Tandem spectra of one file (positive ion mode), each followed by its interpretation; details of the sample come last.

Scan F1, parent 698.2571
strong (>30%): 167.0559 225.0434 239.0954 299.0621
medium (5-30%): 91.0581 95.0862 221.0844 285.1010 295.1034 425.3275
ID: Likely siloxane background ion. Estimated probability 0.95. Retention 17.3 min. CE 27.5.

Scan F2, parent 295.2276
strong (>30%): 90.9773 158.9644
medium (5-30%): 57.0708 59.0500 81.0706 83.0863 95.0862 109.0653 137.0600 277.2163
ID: C18H31O3+; most likely C18H30O3 as [M+H]+. No structure assigned. Much of the strong signal is not assigned to this ion. The spectrum may be mixed. Retention 17.5 min. CE 27.5.

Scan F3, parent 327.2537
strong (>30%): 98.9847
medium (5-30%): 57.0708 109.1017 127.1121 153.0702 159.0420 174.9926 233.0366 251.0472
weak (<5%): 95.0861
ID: Ion formula C19H35O4+; adduct and structure open. Possibly formed in the source. The spectrum may be mixed. Retention 17.5 min. CE 27.5.

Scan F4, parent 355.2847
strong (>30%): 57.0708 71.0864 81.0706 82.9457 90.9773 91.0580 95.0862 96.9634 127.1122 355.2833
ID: By mass alone: 127.1122 C8H15O+, 95.0862 C7H11+, 81.0706 C6H9+. No confident formula. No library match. Retention 17.6 min. CE 27.5.

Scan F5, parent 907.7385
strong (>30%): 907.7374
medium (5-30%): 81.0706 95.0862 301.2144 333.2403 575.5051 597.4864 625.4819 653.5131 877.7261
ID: By mass alone: 95.0862 C7H11+, 81.0706 C6H9+. No confident formula. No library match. Retention 17.6 min. CE 27.5.

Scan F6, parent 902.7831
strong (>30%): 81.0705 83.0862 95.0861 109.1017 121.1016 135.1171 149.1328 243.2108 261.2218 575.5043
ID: By mass alone: 149.1328 C11H17+, 135.1171 C10H15+, 121.1016 C9H13+, 109.1017 C8H13+, 95.0861 C7H11+, 83.0862 C6H11+, 81.0705 C6H9+. No confident formula. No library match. Retention 17.6 min. CE 27.5.

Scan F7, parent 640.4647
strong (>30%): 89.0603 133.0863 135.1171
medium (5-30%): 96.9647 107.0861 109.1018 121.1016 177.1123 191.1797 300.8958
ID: Best ion formula, uncertain: C32H66NO11+. This spectrum alone may not be enough to confirm it. Estimated probability 0.79. Retention 17.7 min. CE 27.5.
Annotated peaks: 89.0603 C4H9O2+ | 107.0861 C8H11+ | 109.1018 C8H13+ | 121.1016 C9H13+ | 133.0863 C6H13O3+ | 135.1171 C10H15+ | 177.1123 C8H17O4+ | 191.1797 C14H23+

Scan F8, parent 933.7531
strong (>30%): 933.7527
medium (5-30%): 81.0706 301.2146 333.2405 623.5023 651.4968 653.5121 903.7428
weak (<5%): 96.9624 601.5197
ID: Mass differences fit CH2O to 903.7428. By mass alone: 81.0706 C6H9+. No confident formula. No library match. Retention 17.7 min. CE 27.5.

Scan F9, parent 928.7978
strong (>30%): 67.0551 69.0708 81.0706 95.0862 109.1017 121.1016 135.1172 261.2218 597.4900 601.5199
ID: Best ion formula, uncertain: C58H106NO7+. Estimated probability 0.59. Retention 17.7 min. CE 27.5.
Annotated peaks: 67.0551 C5H7+ | 69.0708 C5H9+ | 81.0706 C6H9+ | 95.0862 C7H11+ | 109.1017 C8H13+ | 121.1016 C9H13+ | 135.1172 C10H15+ | 261.2218 C18H29O+ | 597.4900 C39H65O4+ | 601.5199 C39H69O4+

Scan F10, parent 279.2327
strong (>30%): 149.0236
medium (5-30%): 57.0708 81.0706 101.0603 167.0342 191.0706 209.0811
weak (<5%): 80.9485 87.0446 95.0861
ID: Ion formula C18H31O2+; adduct and structure open. Another ion of the same compound would help confirm this. Much of the strong signal is not assigned to this ion. The spectrum may be mixed. Retention 18.0 min. CE 27.5.

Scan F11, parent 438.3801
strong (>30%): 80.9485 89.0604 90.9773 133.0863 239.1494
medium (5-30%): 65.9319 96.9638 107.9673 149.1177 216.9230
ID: C23H52NO6+; most likely C23H48O6 as [M+NH4]+. No structure assigned. Estimated probability 0.90. Retention 18.4 min. CE 27.5.
Annotated peaks: 149.1177 C7H17O3+ | 239.1494 C10H23O6+
Ranked candidates for C23H48O6 [M+NH4]+: 2-[2-[2-[2-(2-tridecoxyethoxy)ethoxy]ethoxy]ethoxy]ethanol, CCCCCCCCCCCCCOCCOCCOCCOCCOCCO, p=30% | CCCCCCCCCCCC(C)OCCOCCOCCOCCOCCO (in silico), p=7% | not listed, p=63%

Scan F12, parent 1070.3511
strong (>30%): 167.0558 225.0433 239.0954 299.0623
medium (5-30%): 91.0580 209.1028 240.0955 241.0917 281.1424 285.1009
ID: Likely siloxane background ion. Estimated probability 0.95. Retention 18.4 min. CE 27.5.

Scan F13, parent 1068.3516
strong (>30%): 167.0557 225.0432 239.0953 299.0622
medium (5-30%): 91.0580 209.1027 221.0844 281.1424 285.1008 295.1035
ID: Likely siloxane background ion. Estimated probability 0.95. Retention 18.4 min. CE 27.5.

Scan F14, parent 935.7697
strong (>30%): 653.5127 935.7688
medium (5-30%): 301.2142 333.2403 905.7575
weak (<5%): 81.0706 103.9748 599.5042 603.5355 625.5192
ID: Best ion formula, uncertain: C58H104NaO7+. Retention 18.6 min. CE 27.5.
Annotated peaks: 81.0706 C6H9+ | 301.2142 C18H30NaO2+ | 625.5192 C39H70NaO4+ | 653.5127 C40H70NaO5+ | 935.7688 precursor

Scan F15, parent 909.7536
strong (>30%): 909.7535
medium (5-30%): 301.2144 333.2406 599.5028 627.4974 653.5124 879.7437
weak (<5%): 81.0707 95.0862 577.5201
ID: C56H102NaO7+; most likely C56H102O7 as [M+Na]+. No structure assigned. Likely class: Glycerolipids. Estimated probability 0.92. Retention 18.7 min. CE 27.5.
Annotated peaks: 81.0707 C6H9+ | 95.0862 C7H11+ | 301.2144 C18H30NaO2+ | 333.2406 C19H34NaO3+ | 599.5028 C37H68NaO4+ | 627.4974 C38H68NaO5+ | 653.5124 C40H70NaO5+ | 879.7437 C55H100NaO6+ | 909.7535 precursor

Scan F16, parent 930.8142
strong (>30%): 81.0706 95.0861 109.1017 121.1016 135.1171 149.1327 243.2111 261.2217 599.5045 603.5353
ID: Best ion formula, uncertain: C58H108NO7+. Retention 18.7 min. CE 27.5.
Annotated peaks: 81.0706 C6H9+ | 95.0861 C7H11+ | 109.1017 C8H13+ | 121.1016 C9H13+ | 135.1171 C10H15+ | 149.1327 C11H17+ | 243.2111 C18H27+ | 261.2217 C18H29O+ | 599.5045 C39H67O4+ | 603.5353 C39H71O4+

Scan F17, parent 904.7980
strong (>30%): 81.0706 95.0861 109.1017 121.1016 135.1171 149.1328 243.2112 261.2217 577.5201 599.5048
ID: C56H106NO7+; most likely C56H102O7 as [M+NH4]+. No structure assigned. Estimated probability 0.82. Retention 18.7 min. CE 27.5.
Annotated peaks: 81.0706 C6H9+ | 95.0861 C7H11+ | 109.1017 C8H13+ | 121.1016 C9H13+ | 135.1171 C10H15+ | 149.1328 C11H17+ | 243.2112 C18H27+ | 261.2217 C18H29O+ | 577.5201 C37H69O4+

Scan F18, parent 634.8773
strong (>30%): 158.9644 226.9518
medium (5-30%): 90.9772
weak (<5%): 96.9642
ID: Likely inorganic or metal-containing ion. Estimated probability 0.80. Retention 18.8 min. CE 27.5.

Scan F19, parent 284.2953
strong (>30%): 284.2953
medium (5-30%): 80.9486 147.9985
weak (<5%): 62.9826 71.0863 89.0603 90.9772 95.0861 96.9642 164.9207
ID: Best ion formula, uncertain: C18H38NO+. This spectrum alone may not be enough to confirm it. The spectrum may be mixed. Retention 19.2 min. CE 27.5.

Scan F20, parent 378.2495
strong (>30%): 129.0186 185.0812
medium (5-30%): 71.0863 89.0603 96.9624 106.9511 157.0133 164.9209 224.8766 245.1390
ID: Likely Tributyl citrate, CCCCOC(=O)CC(O)(CC(=O)OCCCC)C(=O)OCCCC (C18H32O7, [M+NH4]+). Likely class: Carboxylic acids and derivatives. Estimated probability 0.71. Retention 19.6 min. CE 27.5.
Annotated peaks: 71.0863 C5H11+ | 89.0603 C4H9O2+ | 129.0186 C5H5O4+ | 157.0133 C6H5O5+ | 185.0812 C9H13O4+ | 245.1390 C12H21O5+ (piece *C(O)(CC(=O)OCCCC)C(=O)OCCCC)
Ranked candidates for C18H32O7 [M+NH4]+: Tributyl citrate, CCCCOC(=O)CC(O)(CC(=O)OCCCC)C(=O)OCCCC, p=71% | tris(2-methylpropyl) 2-hydroxypropane-1,2,3-tricarboxylate, CC(C)COC(=O)CC(O)(CC(=O)OCC(C)C)C(=O)OCC(C)C, p=5% | dibutyl 2-(1-butylperoxyethenyl)-2-hydroxybutanedioate, C=C(OOCCCC)C(O)(CC(=O)OCCCC)C(=O)OCCCC, p=3% | not listed, p=21%

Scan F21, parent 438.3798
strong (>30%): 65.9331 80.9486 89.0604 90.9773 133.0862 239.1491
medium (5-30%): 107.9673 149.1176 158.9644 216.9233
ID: C23H52NO6+; most likely C23H48O6 as [M+NH4]+. No structure assigned. Likely class: Organooxygen compounds. Estimated probability 0.90. Retention 20.2 min. CE 27.5.
Annotated peaks: 149.1176 C7H17O3+ | 239.1491 C10H23O6+
Ranked candidates for C23H48O6 [M+NH4]+: 2-[2-[2-[2-(2-tridecoxyethoxy)ethoxy]ethoxy]ethoxy]ethanol, CCCCCCCCCCCCCOCCOCCOCCOCCOCCO, p=30% | CCCCCCCCCCCC(C)OCCOCCOCCOCCOCCO (in silico), p=7% | not listed, p=63%

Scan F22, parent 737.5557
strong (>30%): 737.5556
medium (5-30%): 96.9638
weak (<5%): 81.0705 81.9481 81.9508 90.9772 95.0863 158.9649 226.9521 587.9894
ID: By mass alone: 95.0863 C7H11+, 81.0705 C6H9+. No confident formula. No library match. Retention 20.3 min. CE 27.5.

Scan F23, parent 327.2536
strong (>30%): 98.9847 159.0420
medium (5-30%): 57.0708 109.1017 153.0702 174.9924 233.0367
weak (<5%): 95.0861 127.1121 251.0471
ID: Ion formula C19H35O4+; adduct and structure open. Possibly formed in the source. The spectrum may be mixed. Retention 20.5 min. CE 27.5.

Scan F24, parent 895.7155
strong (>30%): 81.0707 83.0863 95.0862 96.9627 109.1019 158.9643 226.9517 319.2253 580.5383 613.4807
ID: Best ion formula, uncertain: C55H100KO6+. Another ion of the same compound would help confirm this. Retention 20.5 min. CE 27.5.

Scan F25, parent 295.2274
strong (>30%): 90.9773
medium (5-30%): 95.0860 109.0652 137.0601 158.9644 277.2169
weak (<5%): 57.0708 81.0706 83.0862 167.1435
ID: C18H31O3+; most likely C18H30O3 as [M+H]+. No structure assigned. Much of the strong signal is not assigned to this ion. The spectrum may be mixed. Retention 21.3 min. CE 27.5.

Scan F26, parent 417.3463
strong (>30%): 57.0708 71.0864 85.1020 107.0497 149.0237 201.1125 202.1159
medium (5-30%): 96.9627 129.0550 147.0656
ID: Best ion formula, uncertain: C24H46N2NaO2+. Another ion of the same compound would help confirm this. Estimated probability 0.76. The spectrum may be mixed. Retention 21.4 min. CE 27.5.
Annotated peaks: 57.0708 C4H9+ | 71.0864 C5H11+ | 85.1020 C6H13+ | 107.0497 C7H7O+

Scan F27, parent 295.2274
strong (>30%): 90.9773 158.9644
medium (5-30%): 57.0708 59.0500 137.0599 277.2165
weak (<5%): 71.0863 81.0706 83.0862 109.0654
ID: C18H31O3+; most likely C18H30O3 as [M+H]+. No structure assigned. Much of the strong signal is not assigned to this ion. The spectrum may be mixed. Retention 21.8 min. CE 27.5.

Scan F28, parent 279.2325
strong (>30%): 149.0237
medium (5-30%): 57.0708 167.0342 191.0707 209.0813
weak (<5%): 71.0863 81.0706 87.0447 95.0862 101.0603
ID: Ion formula C18H31O2+; adduct and structure open. Another ion of the same compound would help confirm this. Much of the strong signal is not assigned to this ion. The spectrum may be mixed. Retention 22.0 min. CE 27.5.

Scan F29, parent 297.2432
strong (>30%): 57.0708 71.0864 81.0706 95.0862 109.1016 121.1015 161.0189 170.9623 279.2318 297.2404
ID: By mass alone: 121.1015 C9H13+, 109.1016 C8H13+, 95.0862 C7H11+, 81.0706 C6H9+. No confident formula. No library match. Retention 22.5 min. CE 27.5.

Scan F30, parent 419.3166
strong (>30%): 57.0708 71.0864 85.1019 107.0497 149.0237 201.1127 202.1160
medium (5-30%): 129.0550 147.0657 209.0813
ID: By mass alone: 147.0657 C6H11O4+, 129.0550 C6H9O3+, 107.0497 C7H7O+, 85.1019 C6H13+. No confident formula. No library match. Retention 22.7 min. CE 27.5.

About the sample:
Sample origin: Homo sapiens
Acquired on: Thermo Q Exactive Orbitrap
Preparation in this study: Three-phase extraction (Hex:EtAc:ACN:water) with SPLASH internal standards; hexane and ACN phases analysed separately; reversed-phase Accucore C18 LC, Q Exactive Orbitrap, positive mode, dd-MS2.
Extract: acetonitrile phase (polar lipids)
Clinical group: healthy
Material: adipose tissue
Sample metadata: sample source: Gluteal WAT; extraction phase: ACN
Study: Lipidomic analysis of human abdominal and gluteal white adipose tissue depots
